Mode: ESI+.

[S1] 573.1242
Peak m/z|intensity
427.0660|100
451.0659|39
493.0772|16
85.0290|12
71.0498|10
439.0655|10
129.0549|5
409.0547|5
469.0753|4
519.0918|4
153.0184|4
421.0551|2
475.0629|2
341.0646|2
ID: Fragment formulas: 493.0772 C25H17O11+, 451.0659 C23H15O10+, 439.0655 C22H15O10+, 427.0660 C21H15O10+, 85.0290 C4H5O2+, 71.0498 C4H7O+. Tentative composition C27H25O14+. (p = 0.59). Retention 4.2 min.

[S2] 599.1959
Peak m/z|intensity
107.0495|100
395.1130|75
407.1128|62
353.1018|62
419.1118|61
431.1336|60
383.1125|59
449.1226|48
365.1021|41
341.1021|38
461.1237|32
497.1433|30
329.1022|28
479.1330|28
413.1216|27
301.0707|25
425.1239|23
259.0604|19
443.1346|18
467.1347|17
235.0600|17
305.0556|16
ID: Main product ions: 449.1226 C25H21O8+, 431.1336 C22H23O9+, 419.1118 C24H19O7+, 107.0495 C7H7O+. Tentatively Phloretin + C-Hex, C-Hex, O=C(CCc1ccc(O)cc1)c1c(O)c(C2OC(CO)C(O)C(O)C2O)c(O)c(C2OC(CO)C(O)C(O)C2O)c1O (C27H34O15, [M+H]+). (p = 0.52). Retention 4.4 min.
Possible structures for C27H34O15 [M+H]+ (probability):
  0.52 Phloretin + C-Hex, C-Hex, O=C(CCc1ccc(O)cc1)c1c(O)c(C2OC(CO)C(O)C(O)C2O)c(O)c(C2OC(CO)C(O)C(O)C2O)c1O
  0.03 O=C(CCc1cc(C2OC(CO)C(O)C(O)C2O)c(O)c(C2OC(CO)C(O)C(O)C2O)c1)c1c(O)cc(O)cc1O
  0.45 other

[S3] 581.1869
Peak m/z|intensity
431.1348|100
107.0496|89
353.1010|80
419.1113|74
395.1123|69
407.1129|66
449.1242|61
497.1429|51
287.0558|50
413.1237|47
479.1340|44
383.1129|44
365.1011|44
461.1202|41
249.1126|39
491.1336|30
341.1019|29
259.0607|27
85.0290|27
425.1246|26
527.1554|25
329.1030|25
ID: Fragment formulas: 497.1429 C26H25O10+, 449.1242 C25H21O8+, 431.1348 C22H23O9+, 419.1113 C24H19O7+, 353.1010 C20H17O6+, 107.0496 C7H7O+. Likely formula C27H32O14 ([M+H]+, ion C27H33O14+). (p = 0.80). Retention 4.4 min.
Possible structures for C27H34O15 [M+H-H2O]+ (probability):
  0.10 Phloretin + C-Hex, C-Hex, O=C(CCc1ccc(O)cc1)c1c(O)c(C2OC(CO)C(O)C(O)C2O)c(O)c(C2OC(CO)C(O)C(O)C2O)c1O
  0.90 other

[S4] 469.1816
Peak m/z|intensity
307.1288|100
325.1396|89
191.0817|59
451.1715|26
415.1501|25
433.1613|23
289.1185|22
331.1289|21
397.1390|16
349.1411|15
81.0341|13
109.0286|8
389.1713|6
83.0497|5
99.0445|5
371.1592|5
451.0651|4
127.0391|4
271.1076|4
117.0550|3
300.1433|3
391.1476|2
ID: Main product ions: 325.1396 C15H21N2O6+, 307.1288 C15H19N2O5+. Tentative composition C21H29N2O10+. (p = 0.85). Retention 4.5 min.

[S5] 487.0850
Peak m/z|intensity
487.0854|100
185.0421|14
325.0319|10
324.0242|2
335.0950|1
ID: Main product ions: 325.0319 C15H10NaO7+, 185.0421 C6H10NaO5+. Tentatively Hyperoside, O=c1c(OC2OC(CO)C(O)C(O)C2O)c(-c2ccc(O)c(O)c2)oc2cc(O)cc(O)c12 or a related isomer (C21H20O12, [M+Na]+). (p = 0.65). Retention 4.5 min.
Possible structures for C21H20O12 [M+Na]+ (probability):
  0.65 Hyperoside, O=c1c(OC2OC(CO)C(O)C(O)C2O)c(-c2ccc(O)c(O)c2)oc2cc(O)cc(O)c12
  0.08 Isoquercitroside, O=c1c(OC2OC(C(O)CO)C(O)C2O)c(-c2ccc(O)c(O)c2)oc2cc(O)cc(O)c12
  0.27 other

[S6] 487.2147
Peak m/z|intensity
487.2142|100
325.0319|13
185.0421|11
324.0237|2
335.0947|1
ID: Tentative composition C21H36NaO11+. This scan alone may not settle the call. Retention 4.6 min.

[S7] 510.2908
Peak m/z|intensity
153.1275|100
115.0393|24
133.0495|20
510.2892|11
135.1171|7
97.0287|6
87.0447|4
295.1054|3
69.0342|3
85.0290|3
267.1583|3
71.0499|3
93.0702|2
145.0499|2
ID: Fragment formulas: 153.1275 C10H17O+, 115.0393 C5H7O3+. Tentative composition C23H44NO11+. (p = 0.61). Retention 4.6 min.

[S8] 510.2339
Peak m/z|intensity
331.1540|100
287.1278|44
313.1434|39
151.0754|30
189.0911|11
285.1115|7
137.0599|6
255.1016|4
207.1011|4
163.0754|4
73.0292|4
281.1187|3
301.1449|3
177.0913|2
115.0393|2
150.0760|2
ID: Assigned ions: 331.1540 C19H23O5+, 287.1278 C17H19O4+. Tentatively COc1cc(C2Oc3c(OC)cc(CCCO)cc3C2COC2OCC(O)C(O)C2O)ccc1O or a related isomer (C25H32O10, [M+NH4]+). (p = 0.52). Retention 4.6 min.
Possible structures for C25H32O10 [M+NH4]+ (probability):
  0.09 COc1cc(C2Oc3c(OC)cc(CCCO)cc3C2COC2OCC(O)C(O)C2O)ccc1O
  0.03 COc1cc(C2Oc3c(OC)cc(CCCO)cc3C2COC2OC(CO)C(O)C2O)ccc1O
  0.88 other

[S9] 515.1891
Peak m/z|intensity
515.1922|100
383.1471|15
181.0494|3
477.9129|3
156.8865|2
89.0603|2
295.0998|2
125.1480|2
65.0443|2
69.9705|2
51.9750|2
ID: Peaks explained: 383.1471 C20H24NaO6+, 181.0494 C9H9O4+, 89.0603 C4H9O2+. Tentative composition C25H32NaO10+. (p = 0.79). Retention 4.7 min.

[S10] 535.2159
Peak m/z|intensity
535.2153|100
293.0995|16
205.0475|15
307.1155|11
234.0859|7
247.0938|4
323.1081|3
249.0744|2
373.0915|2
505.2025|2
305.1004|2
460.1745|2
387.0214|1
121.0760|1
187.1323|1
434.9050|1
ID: Peaks explained: 307.1155 C14H20NaO6+, 293.0995 C13H18NaO6+, 205.0475 C9H10NaO4+. Likely COc1cc(C(O)C(CO)Oc2c(OC)cc(CCCO)cc2OC)cc(OC)c1OC(CO)CO (C25H36O11, [M+Na]+). (p = 0.71). Retention 4.7 min.
Possible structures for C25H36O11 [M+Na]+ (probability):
  0.71 COc1cc(C(O)C(CO)Oc2c(OC)cc(CCCO)cc2OC)cc(OC)c1OC(CO)CO
  0.29 other

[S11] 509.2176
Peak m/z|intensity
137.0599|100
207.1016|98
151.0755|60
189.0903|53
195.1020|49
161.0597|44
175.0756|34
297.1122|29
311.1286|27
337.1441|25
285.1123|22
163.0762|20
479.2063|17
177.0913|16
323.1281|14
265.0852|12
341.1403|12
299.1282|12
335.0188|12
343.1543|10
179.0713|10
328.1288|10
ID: Main product ions: 207.1016 C12H15O3+, 195.1020 C11H15O3+, 189.0903 C12H13O2+, 161.0597 C10H9O2+, 151.0755 C9H11O2+, 137.0599 C8H9O2+. Likely formula C29H32O8 ([M+H]+, ion C29H33O8+). (p = 0.83). Retention 4.7 min.

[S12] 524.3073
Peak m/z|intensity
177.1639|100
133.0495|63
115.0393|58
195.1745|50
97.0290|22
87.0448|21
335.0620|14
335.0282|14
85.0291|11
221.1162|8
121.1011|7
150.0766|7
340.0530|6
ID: Peaks explained: 177.1639 C13H21+, 133.0495 C5H9O4+, 115.0393 C5H7O3+. Tentatively CC(O)C=CC1C(C)CC(OC2OC(COC3OCC(O)(CO)C3O)C(O)C(O)C2O)CC1(C)C or a related isomer (C24H42O11, [M+NH4]+). Likely class: Prenol lipids. (p = 0.61). Retention 4.7 min.

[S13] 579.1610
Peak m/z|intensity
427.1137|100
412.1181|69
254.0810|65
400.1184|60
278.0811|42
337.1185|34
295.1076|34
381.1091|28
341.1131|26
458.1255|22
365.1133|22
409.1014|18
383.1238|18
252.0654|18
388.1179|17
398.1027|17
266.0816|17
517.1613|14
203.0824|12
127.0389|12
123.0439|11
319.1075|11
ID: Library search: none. Tentative formulas, best first: C29H27N2O11+, score 0.33. Retention 4.8 min.

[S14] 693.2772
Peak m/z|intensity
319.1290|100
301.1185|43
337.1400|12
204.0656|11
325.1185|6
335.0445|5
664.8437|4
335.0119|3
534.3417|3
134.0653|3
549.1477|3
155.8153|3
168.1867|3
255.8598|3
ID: Main product ions: 337.1400 C16H21N2O6+, 319.1290 C16H19N2O5+, 301.1185 C16H17N2O4+, 204.0656 C11H10NO3+. Likely formula C35H40N4O11 ([M+H]+, ion C35H41N4O11+). Likely class: Tetrapyrroles and derivatives. (p = 0.73). Retention 4.8 min.
Possible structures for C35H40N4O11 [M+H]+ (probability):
  0.11 COC(=O)C1C(=O)c2c([nH]c(Cc3[nH]c(C=O)c(C)c3CCO)c2C)C1c1[nH]c(C=C2NC(=O)C(C(O)CO)=C2CO)c(C)c1CCC(=O)O (in silico)
  0.89 other

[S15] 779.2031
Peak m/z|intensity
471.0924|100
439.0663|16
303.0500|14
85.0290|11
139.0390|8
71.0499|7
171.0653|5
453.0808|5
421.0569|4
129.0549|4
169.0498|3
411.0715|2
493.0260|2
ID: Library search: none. No formula scored well. Low-mass fragments fit 85.0290 C4H5O2+, 71.0499 C4H7O+. Retention 4.8 min.

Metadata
Sample origin: Quercus velutina
MS platform: Orbitrap Fusion
This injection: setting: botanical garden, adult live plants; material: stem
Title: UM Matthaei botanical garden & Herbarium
